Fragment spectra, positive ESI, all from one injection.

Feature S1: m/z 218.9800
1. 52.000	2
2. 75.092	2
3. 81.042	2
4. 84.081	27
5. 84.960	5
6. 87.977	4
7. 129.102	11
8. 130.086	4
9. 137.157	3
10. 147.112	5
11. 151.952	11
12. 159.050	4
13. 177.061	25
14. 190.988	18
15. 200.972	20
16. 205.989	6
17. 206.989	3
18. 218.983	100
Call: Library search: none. No confident formula. Elutes at 14 s.

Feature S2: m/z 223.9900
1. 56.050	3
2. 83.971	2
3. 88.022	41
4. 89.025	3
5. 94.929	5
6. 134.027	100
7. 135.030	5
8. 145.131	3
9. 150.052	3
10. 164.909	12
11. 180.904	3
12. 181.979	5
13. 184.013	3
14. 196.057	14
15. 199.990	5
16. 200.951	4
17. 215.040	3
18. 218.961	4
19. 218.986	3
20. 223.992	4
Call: Reads as inorganic or metal-containing ion. A better scan would help confirm this. Elutes at 14 s.

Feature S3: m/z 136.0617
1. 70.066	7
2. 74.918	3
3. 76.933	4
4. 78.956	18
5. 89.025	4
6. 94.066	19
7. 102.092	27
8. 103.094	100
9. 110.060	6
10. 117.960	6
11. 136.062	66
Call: Composition C5H6N5+; not identified further. A better scan would help confirm this. Elutes at 14 s.

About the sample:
Organism or sample type: Mus musculus
Acquired on: Q Exactive
Sample: method: C18 reverse phase, positive ESI, Q Exactive; sex: female; extract: methanol-water (1:1); material: vagina
Title: ABX 3D Mouse Plates 17-21
Keywords: Antibiotics, mouse models
